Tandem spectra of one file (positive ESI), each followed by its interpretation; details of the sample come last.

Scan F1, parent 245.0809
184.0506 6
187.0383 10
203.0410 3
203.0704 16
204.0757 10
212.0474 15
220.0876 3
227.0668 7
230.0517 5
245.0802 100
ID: The ion is C14H13O4+. This scan alone may not settle the call. Elutes at 202 s.

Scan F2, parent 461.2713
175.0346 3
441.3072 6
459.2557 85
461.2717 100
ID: No confident formula. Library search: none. Elutes at 204 s.

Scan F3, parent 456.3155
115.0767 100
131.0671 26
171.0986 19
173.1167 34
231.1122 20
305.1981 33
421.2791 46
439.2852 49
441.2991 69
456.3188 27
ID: Losses from the precursor: H2O + NH3 to 421.2791. By mass alone: 173.1167 C9H17O3+. No confident formula. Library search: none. Elutes at 204 s.

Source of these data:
Species: Citrus sinensis
Acquired on: maXis 4G
Preparation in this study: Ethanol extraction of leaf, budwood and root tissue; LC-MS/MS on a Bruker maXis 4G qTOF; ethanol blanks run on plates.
Material: Roots
Setting: orchard grove
Genotype: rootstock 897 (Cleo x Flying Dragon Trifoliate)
Strain: Ruby Red scion
Disease rating: 1
Extract: ethanol
Title: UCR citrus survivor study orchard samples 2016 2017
